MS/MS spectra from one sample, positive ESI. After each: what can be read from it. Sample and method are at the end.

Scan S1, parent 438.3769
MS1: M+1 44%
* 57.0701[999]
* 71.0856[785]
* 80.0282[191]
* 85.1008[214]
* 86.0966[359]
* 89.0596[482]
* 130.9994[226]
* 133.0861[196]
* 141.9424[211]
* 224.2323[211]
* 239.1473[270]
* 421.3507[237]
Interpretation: The ion is C23H52NO6+. This scan alone may not settle the call. RT 14.4 min. Collision energy 40.
Annotated peaks: 57.0701 C4H9+; 71.0856 C5H11+; 85.1008 C6H13+; 421.3507 C23H49O6+ (NH3 lost)

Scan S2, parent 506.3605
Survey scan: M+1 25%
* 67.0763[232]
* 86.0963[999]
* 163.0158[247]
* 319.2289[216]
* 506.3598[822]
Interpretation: Best ion formula, uncertain: C26H53NO6P+. RT 14.3 min. Collision energy 40.
Annotated peaks: 86.0963 C5H12N+; 163.0158 C5H8O4P+; 506.3598 C26H53NO6P+ precursor

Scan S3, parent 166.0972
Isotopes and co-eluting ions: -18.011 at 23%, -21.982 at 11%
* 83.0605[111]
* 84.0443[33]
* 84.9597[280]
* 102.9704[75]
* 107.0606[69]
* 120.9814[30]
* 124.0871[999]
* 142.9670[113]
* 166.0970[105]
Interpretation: Best ion formula, uncertain: C8H12N3O+. RT 14.4 min. Collision energy 40.
Annotated peaks: 83.0605 C4H7N2+ (C4H5NO lost); 107.0606 C6H7N2+ (C2H5NO lost); 124.0871 C6H10N3+ (C2H2O lost); 166.0970 C8H12N3O+ precursor
Candidates for C8H11N3O [M+H]+, with the chance of each: N-(4,6-dimethylpyrimidin-2-yl)acetamide, CC(=O)Nc1nc(C)cc(C)n1, p=4%; 1-(4,6-dimethyl-1,3,5-triazin-2-yl)propan-2-one, CC(=O)Cc1nc(C)nc(C)n1, p=3%; N-(2,6-dimethylpyrimidin-4-yl)acetamide, CC(=O)Nc1cc(C)nc(C)n1 (in silico), p=3%; none of these, p=90%

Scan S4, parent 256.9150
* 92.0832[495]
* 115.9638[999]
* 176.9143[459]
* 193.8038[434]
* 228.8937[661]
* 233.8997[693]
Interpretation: Reads as inorganic or metal-containing ion. RT 14.4 min. Collision energy 40.

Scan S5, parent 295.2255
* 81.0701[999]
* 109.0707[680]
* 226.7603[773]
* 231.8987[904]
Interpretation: Best ion formula, uncertain: C18H31O3+. This scan alone may not settle the call. Much of the strong signal is not assigned to this ion. RT 14.3 min. Collision energy 40.

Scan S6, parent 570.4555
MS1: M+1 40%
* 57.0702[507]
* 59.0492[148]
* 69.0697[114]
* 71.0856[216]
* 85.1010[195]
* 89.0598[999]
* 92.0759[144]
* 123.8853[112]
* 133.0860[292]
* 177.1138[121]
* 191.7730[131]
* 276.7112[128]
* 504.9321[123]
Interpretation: Tentatively CCCCCCCCCCCCCOCCOCCOCCOCCOCCOCCOCCOCCO or a related isomer (C29H60O9, [M+NH4]+). Likely class: Organooxygen compounds. RT 14.3 min. Collision energy 40.
Annotated peaks: 57.0702 C4H9+; 59.0492 C3H7O+; 69.0697 C5H9+; 71.0856 C5H11+; 85.1010 C6H13+; 89.0598 C4H9O2+; 133.0860 C6H13O3+; 177.1138 C11H15NO+•
Candidates for C29H60O9 [M+NH4]+, with the chance of each: CCCCCCCCCCCCCOCCOCCOCCOCCOCCOCCOCCOCCO, p=52%; CC(C)CCCCCCCCCCOCCOCCOCCOCCOCCOCCOCCOCCO, p=5%; CCCCCCCCCCCC(C)OCCOCCOCCOCCOCCOCCOCCOCCO, p=4%; none of these, p=39%

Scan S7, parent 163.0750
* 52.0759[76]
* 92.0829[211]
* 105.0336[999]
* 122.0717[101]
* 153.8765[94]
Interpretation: C10H11O2+; most likely C10H10O2 as [M+H]+. No structure assigned. The spectrum may be mixed. RT 14.3 min. Collision energy 40.
Annotated peaks: 105.0336 C7H5O+ (C3H6O lost); 122.0717 C8H10O+•
Candidates for C10H10O2 [M+H]+, with the chance of each: Allyl benzoate, C=CCOC(=O)c1ccccc1, p=33%; 1-hexa-1,3,5-triynoxybutan-2-ol, C#CC#CC#COCC(O)CC, p=11%; Benzoylacetone, CC(=O)CC(=O)c1ccccc1, p=10%; none of these, p=46%

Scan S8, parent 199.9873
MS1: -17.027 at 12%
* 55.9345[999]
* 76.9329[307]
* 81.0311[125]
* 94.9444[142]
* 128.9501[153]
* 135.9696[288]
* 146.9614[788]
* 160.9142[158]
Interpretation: Reads as inorganic or metal-containing ion. RT 14.3 min. Collision energy 40.

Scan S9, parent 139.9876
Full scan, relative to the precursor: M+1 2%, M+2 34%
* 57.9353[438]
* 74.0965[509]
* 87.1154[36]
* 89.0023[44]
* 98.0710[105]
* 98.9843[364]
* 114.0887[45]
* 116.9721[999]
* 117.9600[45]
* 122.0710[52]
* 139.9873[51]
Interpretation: Reads as inorganic or metal-containing ion. RT 14.4 min. Collision energy 40.

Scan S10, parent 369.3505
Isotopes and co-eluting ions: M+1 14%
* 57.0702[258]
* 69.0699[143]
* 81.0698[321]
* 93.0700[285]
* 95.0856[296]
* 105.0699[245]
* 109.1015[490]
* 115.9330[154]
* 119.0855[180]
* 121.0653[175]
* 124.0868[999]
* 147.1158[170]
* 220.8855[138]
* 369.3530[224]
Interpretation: The ion is C27H45+. Likely class: Steroids and steroid derivatives. This scan alone may not settle the call. RT 14.4 min. Collision energy 40.
Annotated peaks: 57.0702 C4H9+; 69.0699 C5H9+; 81.0698 C6H9+; 93.0700 C7H9+; 95.0856 C7H11+; 105.0699 C8H9+; 109.1015 C8H13+; 119.0855 C9H11+; 369.3530 C27H45+ precursor
Candidates, with the chance of each: Cholestan-3-One, CC(C)CCCC(C)C1CCC2C3CCC4CC(=O)CCC4(C)C3CCC12C as [M+H-H2O]+, p=16%; 5-beta-cholestan-3-beta,6-beta-diol, CC(C)CCCC(C)C1CCC2C3CC(O)C4CC(O)CCC4(C)C3CCC12C as [M+H-2H2O]+, p=6%; 5beta-cholestane-3alpha,7alpha-diol, CC(C)CCCC(C)C1CCC2C3C(O)CC4CC(O)CCC4(C)C3CCC12C as [M+H-2H2O]+, p=6%; 5alpha-Hydroxycholesterol, CC(C)CCCC(C)C1CCC2C3CCC4(O)CC(O)CCC4(C)C3CCC12C as [M+H-2H2O]+, p=5%; CC(C)CCCC(C)C1CCC2C3CCC4CC(O)CC(O)C4(C)C3CCC12C as [M+H-2H2O]+, p=5%; none of these, p=62%

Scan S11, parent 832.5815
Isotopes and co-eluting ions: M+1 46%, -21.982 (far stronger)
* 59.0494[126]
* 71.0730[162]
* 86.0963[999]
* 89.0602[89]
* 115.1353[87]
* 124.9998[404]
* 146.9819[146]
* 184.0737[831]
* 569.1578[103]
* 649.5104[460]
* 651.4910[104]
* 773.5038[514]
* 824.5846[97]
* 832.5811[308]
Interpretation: Best ion formula, uncertain: C46H84NNaO8P+. Likely class: Glycerophospholipids. RT 14.3 min. Collision energy 40.
Annotated peaks: 59.0494 C3H7O+; 86.0963 C5H12N+; 146.9819 C2H5NaO4P+; 832.5811 C46H84NNaO8P+ precursor

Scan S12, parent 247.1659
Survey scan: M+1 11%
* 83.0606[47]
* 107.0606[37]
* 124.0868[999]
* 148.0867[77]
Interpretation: Best ion formula, uncertain: C12H19N6+. RT 14.4 min. Collision energy 40.
Annotated peaks: 83.0606 C4H7N2+; 124.0868 C6H10N3+; 148.0867 C8H10N3+ (C4H9N3 lost)

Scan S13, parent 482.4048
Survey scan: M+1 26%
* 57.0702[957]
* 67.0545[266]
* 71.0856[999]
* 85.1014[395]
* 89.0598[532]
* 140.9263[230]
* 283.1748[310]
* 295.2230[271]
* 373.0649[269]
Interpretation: C25H56NO7+; most likely C25H52O7 as [M+NH4]+. No structure assigned. Likely class: Organooxygen compounds. This scan alone may not settle the call. RT 14.4 min. Collision energy 40.
Annotated peaks: 57.0702 C4H9+; 67.0545 C5H7+; 71.0856 C5H11+; 85.1014 C6H13+; 283.1748 C12H27O7+
Candidates for C25H52O7 [M+NH4]+, with the chance of each: CCCCCCCCCCCCCOCCOCCOCCOCCOCCOCCO, p=43%; none of these, p=57%

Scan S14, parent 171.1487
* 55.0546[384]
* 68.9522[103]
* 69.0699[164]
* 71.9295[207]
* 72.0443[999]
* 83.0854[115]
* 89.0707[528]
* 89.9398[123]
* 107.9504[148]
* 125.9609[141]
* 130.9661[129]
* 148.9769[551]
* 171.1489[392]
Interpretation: Tentatively 3-Cyclohexyl-1,1-dimethylurea, CN(C)C(=O)NC1CCCCC1 or a related isomer (C9H18N2O, [M+H]+). RT 14.3 min. Collision energy 40.
Annotated peaks: 55.0546 C4H7+; 69.0699 C5H9+; 72.0443 C3H6NO+ (C6H13N lost); 83.0854 C6H11+ (C3H8N2O lost); 89.0707 C3H9N2O+ (C6H10 lost); 171.1489 C9H19N2O+ precursor
Candidates for C9H18N2O [M+H]+, with the chance of each: 3-Cyclohexyl-1,1-dimethylurea, CN(C)C(=O)NC1CCCCC1, p=42%; none of these, p=58%

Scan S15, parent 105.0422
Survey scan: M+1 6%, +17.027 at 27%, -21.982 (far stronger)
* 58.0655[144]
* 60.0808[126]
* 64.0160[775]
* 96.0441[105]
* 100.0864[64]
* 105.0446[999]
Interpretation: Formula: undetermined. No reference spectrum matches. RT 14.4 min. Collision energy 40.

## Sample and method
Sample origin: Canis lupus familiaris
Mass spectrometer: Thermo Q Exactive Orbitrap
Sample: material: serum; chromatography: Reversed phase; ACE Excel 2 C18-PFP (100 x 2.1mm, 2um)
Study: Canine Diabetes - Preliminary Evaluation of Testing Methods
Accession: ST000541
